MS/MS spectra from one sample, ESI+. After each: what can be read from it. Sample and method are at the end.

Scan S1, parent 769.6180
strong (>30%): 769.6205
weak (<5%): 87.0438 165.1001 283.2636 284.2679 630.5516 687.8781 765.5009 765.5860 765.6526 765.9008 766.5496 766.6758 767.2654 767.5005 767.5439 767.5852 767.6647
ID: Low-mass fragments fit 87.0438 C4H7O2+. It comes off at 10.5 min.

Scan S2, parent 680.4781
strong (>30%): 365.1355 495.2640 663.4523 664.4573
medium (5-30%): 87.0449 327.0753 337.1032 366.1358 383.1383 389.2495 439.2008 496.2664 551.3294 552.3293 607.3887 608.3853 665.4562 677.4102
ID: Likely Tris(2,4-di-tert-butylphenyl)phosphate, CC(C)(C)c1ccc(OP(=O)(Oc2ccc(C(C)(C)C)cc2C(C)(C)C)Oc2ccc(C(C)(C)C)cc2C(C)(C)C)c(C(C)(C)C)c1 (C42H63O4P, [M+NH4]+). Likely class: Organic phosphoric acids and derivatives. This scan alone may not settle the call. Estimated probability 0.74. It comes off at 10.3 min.
Peak formulas, by exact mass: 383.1383 C22H24O4P+ | 439.2008 C26H32O4P+ | 495.2640 C30H40O4P+ | 551.3294 C34H48O4P+ | 607.3887 C38H56O4P+ loss of C4H11N | 608.3853 C37H55NO4P+ loss of C5H12 | 663.4523 C42H64O4P+ loss of NH3
Structure candidates for C42H63O4P [M+NH4]+, most likely first: 74% Tris(2,4-di-tert-butylphenyl)phosphate, CC(C)(C)c1ccc(OP(=O)(Oc2ccc(C(C)(C)C)cc2C(C)(C)C)Oc2ccc(C(C)(C)C)cc2C(C)(C)C)c(C(C)(C)C)c1 | 26% other

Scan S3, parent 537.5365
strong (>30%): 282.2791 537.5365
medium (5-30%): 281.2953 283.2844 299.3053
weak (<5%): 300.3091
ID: [M+H]+ of C34H68N2O2; a weak lead is N-[2-(hexadecanoylamino)ethyl]hexadecanamide, CCCCCCCCCCCCCCCC(=O)NCCNC(=O)CCCCCCCCCCCCCCC or something close to it. Likely class: Fatty Acyls. Estimated probability 0.68. It comes off at 10.5 min.
Peak formulas, by exact mass: 281.2953 C18H37N2+ | 282.2791 C18H36NO+ | 299.3053 C18H39N2O+ | 537.5365 C34H69N2O2+ precursor
Structure candidates for C34H68N2O2 [M+H]+, most likely first: 68% N-[2-(hexadecanoylamino)ethyl]hexadecanamide, CCCCCCCCCCCCCCCC(=O)NCCNC(=O)CCCCCCCCCCCCCCC | 32% other

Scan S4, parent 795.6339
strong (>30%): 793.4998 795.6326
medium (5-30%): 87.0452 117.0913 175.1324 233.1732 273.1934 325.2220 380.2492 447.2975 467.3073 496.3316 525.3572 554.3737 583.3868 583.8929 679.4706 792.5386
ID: Low-mass fragments fit 117.0913 C6H13O2+. It comes off at 10.6 min.

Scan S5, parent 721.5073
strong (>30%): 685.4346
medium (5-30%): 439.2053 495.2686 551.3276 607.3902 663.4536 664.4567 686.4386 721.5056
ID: Best ion formula, uncertain: C44H70N2O4P+. Another ion of the same compound would help confirm this. Much of the strong signal is not assigned to this ion. It comes off at 10.3 min.

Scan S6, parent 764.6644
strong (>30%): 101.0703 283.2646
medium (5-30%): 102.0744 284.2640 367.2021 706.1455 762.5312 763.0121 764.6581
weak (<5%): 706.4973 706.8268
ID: Best ion formula, uncertain: C43H90NO9+. Much of the strong signal is not assigned to this ion. It comes off at 10.6 min.

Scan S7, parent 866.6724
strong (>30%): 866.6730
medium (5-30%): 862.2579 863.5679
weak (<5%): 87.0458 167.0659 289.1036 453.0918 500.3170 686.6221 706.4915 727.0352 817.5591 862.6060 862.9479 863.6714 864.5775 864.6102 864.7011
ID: Best ion formula, uncertain: C48H93NNaO10+. Another ion of the same compound would help confirm this. It comes off at 10.6 min.

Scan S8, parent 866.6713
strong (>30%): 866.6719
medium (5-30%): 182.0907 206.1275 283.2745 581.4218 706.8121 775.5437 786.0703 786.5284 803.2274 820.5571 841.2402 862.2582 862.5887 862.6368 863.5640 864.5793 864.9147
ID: Best ion formula, uncertain: C48H93NNaO10+. Another ion of the same compound would help confirm this. It comes off at 10.6 min.

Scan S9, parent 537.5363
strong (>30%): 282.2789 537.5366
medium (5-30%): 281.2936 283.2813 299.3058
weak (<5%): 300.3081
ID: [M+H]+ of C34H68N2O2; a weak lead is N-[2-(hexadecanoylamino)ethyl]hexadecanamide, CCCCCCCCCCCCCCCC(=O)NCCNC(=O)CCCCCCCCCCCCCCC or something close to it. This scan alone may not settle the call. Estimated probability 0.70. It comes off at 10.4 min.
Peak formulas, by exact mass: 281.2936 C18H37N2+ | 282.2789 C18H36NO+ | 299.3058 C18H39N2O+ | 537.5366 C34H69N2O2+ precursor
Structure candidates for C34H68N2O2 [M+H]+, most likely first: 70% N-[2-(hexadecanoylamino)ethyl]hexadecanamide, CCCCCCCCCCCCCCCC(=O)NCCNC(=O)CCCCCCCCCCCCCCC | 30% other

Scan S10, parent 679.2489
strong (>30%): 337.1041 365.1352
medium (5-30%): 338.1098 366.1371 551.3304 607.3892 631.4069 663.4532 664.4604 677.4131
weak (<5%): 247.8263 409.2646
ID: Best ion formula, uncertain: C35H35N8O5S+. This scan alone may not settle the call. Estimated probability 0.70. It comes off at 10.4 min.
Structure candidates for C35H34N8O5S [M+H]+, most likely first: 13% [C-]#[N+]C(=Cc1cc2c(s1)-c1ccc(N(C)CCOC(=O)NCc3ccc(COc4nc(N)nc5nc[nH]c45)cc3)cc1C2(C)C)C(=O)OC | 8% COC(=O)C(C#N)=Cc1cc2c(s1)-c1ccc(N(C)CCOC(=O)NCc3ccc(COc4nc(N)nc5nc[nH]c45)cc3)cc1C2(C)C | 79% other

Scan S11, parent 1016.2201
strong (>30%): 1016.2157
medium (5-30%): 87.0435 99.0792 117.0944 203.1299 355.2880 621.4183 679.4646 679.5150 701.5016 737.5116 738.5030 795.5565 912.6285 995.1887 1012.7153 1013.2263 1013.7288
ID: Low-mass fragments fit 87.0435 C4H7O2+. It comes off at 10.3 min.

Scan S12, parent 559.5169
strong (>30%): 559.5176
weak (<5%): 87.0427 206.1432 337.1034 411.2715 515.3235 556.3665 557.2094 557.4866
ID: Ion formula C34H68N2NaO2+; adduct and structure open. Another ion of the same compound would help confirm this. It comes off at 10.4 min.

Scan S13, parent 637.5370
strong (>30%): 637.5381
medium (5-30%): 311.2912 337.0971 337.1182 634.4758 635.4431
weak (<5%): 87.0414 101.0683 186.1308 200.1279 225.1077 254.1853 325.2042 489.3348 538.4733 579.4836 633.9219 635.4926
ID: Likely inorganic or metal-containing ion. This scan alone may not settle the call. Estimated probability 0.78. It comes off at 10.7 min.

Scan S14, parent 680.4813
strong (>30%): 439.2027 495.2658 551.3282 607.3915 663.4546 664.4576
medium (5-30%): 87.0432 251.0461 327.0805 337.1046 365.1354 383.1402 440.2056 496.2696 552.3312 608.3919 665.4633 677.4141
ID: Likely Tris(2,4-di-tert-butylphenyl)phosphate, CC(C)(C)c1ccc(OP(=O)(Oc2ccc(C(C)(C)C)cc2C(C)(C)C)Oc2ccc(C(C)(C)C)cc2C(C)(C)C)c(C(C)(C)C)c1 (C42H63O4P, [M+NH4]+). Likely class: Organic phosphoric acids and derivatives. Estimated probability 0.76. It comes off at 10.3 min.
Peak formulas, by exact mass: 251.0461 C12H12O4P+ | 383.1402 C22H24O4P+ | 439.2027 C26H32O4P+ | 495.2658 C30H40O4P+ | 551.3282 C34H48O4P+ | 607.3915 C38H56O4P+ loss of C4H11N | 663.4546 C42H64O4P+ loss of NH3
Structure candidates for C42H63O4P [M+NH4]+, most likely first: 76% Tris(2,4-di-tert-butylphenyl)phosphate, CC(C)(C)c1ccc(OP(=O)(Oc2ccc(C(C)(C)C)cc2C(C)(C)C)Oc2ccc(C(C)(C)C)cc2C(C)(C)C)c(C(C)(C)C)c1 | 24% other

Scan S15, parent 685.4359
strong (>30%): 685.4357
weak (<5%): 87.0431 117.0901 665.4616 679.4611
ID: Best ion formula, uncertain: C42H63NaO4P+. Another ion of the same compound would help confirm this. It comes off at 10.3 min.

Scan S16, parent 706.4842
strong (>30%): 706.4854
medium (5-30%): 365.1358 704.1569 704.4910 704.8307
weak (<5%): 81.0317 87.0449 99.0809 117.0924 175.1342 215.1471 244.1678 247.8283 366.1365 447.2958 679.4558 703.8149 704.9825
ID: Low-mass fragments fit 99.0809 C6H11O+. It comes off at 10.5 min.

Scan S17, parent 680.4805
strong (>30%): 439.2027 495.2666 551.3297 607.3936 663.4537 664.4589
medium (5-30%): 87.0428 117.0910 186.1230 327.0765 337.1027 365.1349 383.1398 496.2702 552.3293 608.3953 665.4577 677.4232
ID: Likely Tris(2,4-di-tert-butylphenyl)phosphate, CC(C)(C)c1ccc(OP(=O)(Oc2ccc(C(C)(C)C)cc2C(C)(C)C)Oc2ccc(C(C)(C)C)cc2C(C)(C)C)c(C(C)(C)C)c1 (C42H63O4P, [M+NH4]+). Likely class: Organic phosphoric acids and derivatives. Estimated probability 0.76. It comes off at 10.3 min.
Peak formulas, by exact mass: 327.0765 C18H16O4P+ | 383.1398 C22H24O4P+ | 439.2027 C26H32O4P+ | 495.2666 C30H40O4P+ | 551.3297 C34H48O4P+ | 663.4537 C42H64O4P+ loss of NH3
Structure candidates for C42H63O4P [M+NH4]+, most likely first: 76% Tris(2,4-di-tert-butylphenyl)phosphate, CC(C)(C)c1ccc(OP(=O)(Oc2ccc(C(C)(C)C)cc2C(C)(C)C)Oc2ccc(C(C)(C)C)cc2C(C)(C)C)c(C(C)(C)C)c1 | 24% other

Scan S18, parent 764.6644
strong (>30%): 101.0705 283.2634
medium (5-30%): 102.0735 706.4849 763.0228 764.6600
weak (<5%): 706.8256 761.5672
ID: Best ion formula, uncertain: C43H90NO9+. Much of the strong signal is not assigned to this ion. It comes off at 10.5 min.

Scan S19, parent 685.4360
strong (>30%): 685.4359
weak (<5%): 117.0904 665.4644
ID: Best ion formula, uncertain: C42H63NaO4P+. Another ion of the same compound would help confirm this. It comes off at 10.3 min.

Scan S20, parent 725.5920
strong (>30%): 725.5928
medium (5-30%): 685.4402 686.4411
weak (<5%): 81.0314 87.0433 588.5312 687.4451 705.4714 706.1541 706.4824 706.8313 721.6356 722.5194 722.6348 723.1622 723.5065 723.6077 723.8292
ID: Low-mass fragments fit 87.0433 C4H7O2+. It comes off at 10.6 min.

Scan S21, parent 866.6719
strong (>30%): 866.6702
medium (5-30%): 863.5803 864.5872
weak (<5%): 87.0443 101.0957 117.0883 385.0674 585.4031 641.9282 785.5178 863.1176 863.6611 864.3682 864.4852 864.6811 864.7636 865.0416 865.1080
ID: Best ion formula, uncertain: C48H93NNaO10+. Another ion of the same compound would help confirm this. It comes off at 10.6 min.

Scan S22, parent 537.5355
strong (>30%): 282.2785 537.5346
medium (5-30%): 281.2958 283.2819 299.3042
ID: [M+H]+ of C34H68N2O2; a weak lead is N-[2-(hexadecanoylamino)ethyl]hexadecanamide, CCCCCCCCCCCCCCCC(=O)NCCNC(=O)CCCCCCCCCCCCCCC or something close to it. Likely class: Fatty Acyls. Estimated probability 0.68. It comes off at 10.4 min.
Peak formulas, by exact mass: 281.2958 C18H37N2+ | 282.2785 C18H36NO+ | 299.3042 C18H39N2O+ | 537.5346 C34H69N2O2+ precursor
Structure candidates for C34H68N2O2 [M+H]+, most likely first: 68% N-[2-(hexadecanoylamino)ethyl]hexadecanamide, CCCCCCCCCCCCCCCC(=O)NCCNC(=O)CCCCCCCCCCCCCCC | 32% other

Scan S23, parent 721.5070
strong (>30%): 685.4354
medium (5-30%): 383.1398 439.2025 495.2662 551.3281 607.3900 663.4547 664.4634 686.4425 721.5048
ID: Best ion formula, uncertain: C44H70N2O4P+. Another ion of the same compound would help confirm this. Much of the strong signal is not assigned to this ion. It comes off at 10.3 min.

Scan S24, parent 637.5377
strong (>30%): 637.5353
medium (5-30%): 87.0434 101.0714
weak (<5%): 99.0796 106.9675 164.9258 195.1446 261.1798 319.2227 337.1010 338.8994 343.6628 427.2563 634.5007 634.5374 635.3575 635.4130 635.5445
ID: Likely inorganic or metal-containing ion. This scan alone may not settle the call. Estimated probability 0.78. It comes off at 10.7 min.

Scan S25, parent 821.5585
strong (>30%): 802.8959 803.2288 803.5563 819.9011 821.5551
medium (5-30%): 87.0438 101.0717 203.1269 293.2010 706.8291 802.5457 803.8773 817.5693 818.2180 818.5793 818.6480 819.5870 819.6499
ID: Low-mass fragments fit 87.0438 C4H7O2+. It comes off at 10.6 min.

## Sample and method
Organism or sample type: Homo sapiens
Acquired on: maXis
Preparation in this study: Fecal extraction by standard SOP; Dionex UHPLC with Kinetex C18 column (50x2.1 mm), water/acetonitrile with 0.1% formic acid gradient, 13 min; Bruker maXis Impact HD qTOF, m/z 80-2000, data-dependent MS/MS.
Run details: material: feces
Data set: Danone fermentation study
Accession: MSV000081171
